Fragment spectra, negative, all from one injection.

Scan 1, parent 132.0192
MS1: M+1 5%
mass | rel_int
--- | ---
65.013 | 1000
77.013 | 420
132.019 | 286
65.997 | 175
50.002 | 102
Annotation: Likely formula C6H3N3O ([M-H]-, ion C6H2N3O-). RT = 0.8 min Collision energy 30.
Candidates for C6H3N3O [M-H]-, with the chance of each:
2-oxopropane-1,1,3-tricarbonitrile, N#CCC(=O)C(C#N)C#N 0.10
2-(iminomethylidene)-3-oxopentanedinitrile, N#CCC(=O)C(=C=N)C#N 0.05
imidazo[4,5-c]pyridin-4-one, O=C1N=CC=C2N=CN=C12 0.05
other 0.80
Annotated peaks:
132.019 precursor
77.013 C4HN2- (loss of C2HNO)
65.997 C3NO- (loss of C3H2N2)
65.013 C3HN2- (loss of C3HNO)
50.002 C3N- (loss of C3H2N2O)

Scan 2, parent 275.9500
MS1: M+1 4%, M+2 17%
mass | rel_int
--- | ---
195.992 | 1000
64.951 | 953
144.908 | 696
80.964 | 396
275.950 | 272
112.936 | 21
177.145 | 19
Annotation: Reads as inorganic or metal-containing ion. RT = 0.9 min Collision energy 30.

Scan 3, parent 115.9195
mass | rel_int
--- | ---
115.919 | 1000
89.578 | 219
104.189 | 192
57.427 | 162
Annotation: Reads as inorganic or metal-containing ion. This scan alone may not settle the call. RT = 0.9 min Collision energy 30.

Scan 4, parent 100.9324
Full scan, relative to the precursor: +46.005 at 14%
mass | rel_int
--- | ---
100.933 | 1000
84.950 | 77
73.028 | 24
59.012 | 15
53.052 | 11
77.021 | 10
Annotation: Unassigned. RT = 0.8 min Collision energy 30.

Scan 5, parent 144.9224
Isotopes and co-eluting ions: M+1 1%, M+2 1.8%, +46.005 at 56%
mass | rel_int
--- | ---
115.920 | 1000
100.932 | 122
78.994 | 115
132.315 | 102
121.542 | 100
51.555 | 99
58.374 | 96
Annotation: Reads as inorganic or metal-containing ion. This scan alone may not settle the call. RT = 0.8 min Collision energy 30.

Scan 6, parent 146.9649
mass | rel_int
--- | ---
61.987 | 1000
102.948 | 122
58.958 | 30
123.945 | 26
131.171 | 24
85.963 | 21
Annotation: Reads as inorganic or metal-containing ion. This scan alone may not settle the call. RT = 0.8 min Collision energy 30.

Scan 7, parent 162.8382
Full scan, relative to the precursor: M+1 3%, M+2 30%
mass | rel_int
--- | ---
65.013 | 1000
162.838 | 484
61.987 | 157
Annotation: Reads as inorganic or metal-containing ion. This scan alone may not settle the call. RT = 0.9 min Collision energy 30.

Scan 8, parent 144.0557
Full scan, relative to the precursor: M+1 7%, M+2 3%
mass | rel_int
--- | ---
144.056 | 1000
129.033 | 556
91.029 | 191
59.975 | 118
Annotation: Likely formula C8H7N3 ([M-H]-, ion C8H6N3-). This scan alone may not settle the call. RT = 1.0 min Collision energy 30.
Annotated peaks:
144.056 precursor
91.029 C5H3N2- (loss of C3H3N)

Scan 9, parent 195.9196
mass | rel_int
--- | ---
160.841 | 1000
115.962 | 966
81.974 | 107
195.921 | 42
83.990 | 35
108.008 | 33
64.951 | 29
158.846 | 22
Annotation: Reads as inorganic or metal-containing ion. The spectrum may be mixed. RT = 0.8 min Collision energy 30.

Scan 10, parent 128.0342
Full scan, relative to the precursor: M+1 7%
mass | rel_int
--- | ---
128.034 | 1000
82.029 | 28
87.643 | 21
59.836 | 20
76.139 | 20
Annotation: Ion formula probably C5H6NO3-. This scan alone may not settle the call. RT = 0.8 min Collision energy 30.

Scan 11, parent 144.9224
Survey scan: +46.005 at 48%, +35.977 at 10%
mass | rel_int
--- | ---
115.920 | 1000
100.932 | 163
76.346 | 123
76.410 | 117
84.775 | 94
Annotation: Reads as inorganic or metal-containing ion. RT = 0.9 min Collision energy 30.

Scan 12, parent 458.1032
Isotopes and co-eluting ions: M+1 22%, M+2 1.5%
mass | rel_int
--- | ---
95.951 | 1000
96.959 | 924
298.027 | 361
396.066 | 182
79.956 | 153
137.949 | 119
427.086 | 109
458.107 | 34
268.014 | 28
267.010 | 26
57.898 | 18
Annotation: Ranked ion formulas (unconfirmed): C21H20N3O7S- 0.17; C19H25NO8PS- 0.09. RT = 0.9 min Collision energy 30.

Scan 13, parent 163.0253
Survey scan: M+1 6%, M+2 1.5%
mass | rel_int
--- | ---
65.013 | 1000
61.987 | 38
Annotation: Ion formula probably C5H7O6-. Another ion of the same compound would help confirm this. Some main peaks are unassigned, so the spectrum may be mixed. RT = 0.9 min Collision energy 30.

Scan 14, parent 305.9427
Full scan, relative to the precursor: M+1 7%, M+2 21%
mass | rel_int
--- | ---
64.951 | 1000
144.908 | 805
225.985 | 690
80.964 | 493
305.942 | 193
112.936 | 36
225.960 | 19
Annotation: Reads as inorganic or metal-containing ion. RT = 0.8 min Collision energy 30.

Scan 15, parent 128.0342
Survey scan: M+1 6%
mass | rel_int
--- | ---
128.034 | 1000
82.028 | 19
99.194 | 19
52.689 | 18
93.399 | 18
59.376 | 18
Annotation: Ion formula probably C5H6NO3-. This scan alone may not settle the call. RT = 0.9 min Collision energy 30.

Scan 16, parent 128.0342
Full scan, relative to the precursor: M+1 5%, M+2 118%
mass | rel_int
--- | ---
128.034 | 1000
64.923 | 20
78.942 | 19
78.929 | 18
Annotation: Ion formula probably C5H6NO3-. This scan alone may not settle the call. RT = 0.9 min Collision energy 30.

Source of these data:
Sample origin: Arabidopsis thaliana
Acquired on: Thermo Q Exactive HF hybrid Orbitrap
Method: HILIC amide, negative mode
Material: plant tissue
Study: Arabidopsis Nit1 knockout metabolomics
